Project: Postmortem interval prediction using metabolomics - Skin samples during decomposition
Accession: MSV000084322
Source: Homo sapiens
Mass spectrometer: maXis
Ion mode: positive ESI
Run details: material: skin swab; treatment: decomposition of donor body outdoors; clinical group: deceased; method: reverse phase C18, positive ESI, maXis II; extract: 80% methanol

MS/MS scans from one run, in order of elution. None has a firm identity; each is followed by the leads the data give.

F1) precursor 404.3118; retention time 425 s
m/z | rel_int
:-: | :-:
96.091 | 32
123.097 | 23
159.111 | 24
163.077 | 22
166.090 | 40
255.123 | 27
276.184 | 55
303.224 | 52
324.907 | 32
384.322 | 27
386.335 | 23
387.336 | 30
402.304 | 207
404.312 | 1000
Composition C23H43NNaO3+; not identified further. Another ion of the same compound would help confirm this.

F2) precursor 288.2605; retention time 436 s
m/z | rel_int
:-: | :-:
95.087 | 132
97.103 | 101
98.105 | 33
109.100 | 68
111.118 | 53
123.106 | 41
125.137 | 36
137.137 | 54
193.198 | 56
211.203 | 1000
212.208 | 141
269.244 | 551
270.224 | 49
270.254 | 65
Candidate ion formulas, none certain: C15H34N3O2+ (60% of fragment height).

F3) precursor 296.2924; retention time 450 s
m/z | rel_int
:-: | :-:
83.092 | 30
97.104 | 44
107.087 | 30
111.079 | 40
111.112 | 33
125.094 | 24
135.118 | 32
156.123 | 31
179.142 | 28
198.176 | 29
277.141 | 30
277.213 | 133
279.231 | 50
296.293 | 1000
Unknown.

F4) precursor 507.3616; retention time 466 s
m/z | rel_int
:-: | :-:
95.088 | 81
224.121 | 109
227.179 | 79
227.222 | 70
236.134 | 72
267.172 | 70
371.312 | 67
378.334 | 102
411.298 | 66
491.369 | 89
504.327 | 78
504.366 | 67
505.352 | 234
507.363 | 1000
Candidate ion formulas, none certain: C25H51N2O8+ (67% of fragment height).

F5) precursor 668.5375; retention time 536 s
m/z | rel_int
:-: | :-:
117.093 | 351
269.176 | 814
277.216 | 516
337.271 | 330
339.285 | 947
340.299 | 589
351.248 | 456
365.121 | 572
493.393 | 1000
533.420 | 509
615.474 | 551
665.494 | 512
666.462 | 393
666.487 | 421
Ion formula probably C39H74NO7+. The call may need more than this one scan.

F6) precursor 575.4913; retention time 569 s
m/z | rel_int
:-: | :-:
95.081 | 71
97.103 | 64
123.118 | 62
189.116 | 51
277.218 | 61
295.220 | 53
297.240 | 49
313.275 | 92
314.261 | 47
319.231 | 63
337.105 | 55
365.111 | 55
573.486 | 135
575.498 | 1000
Small ions: 123.118 C9H15+, 97.103 C7H13+.
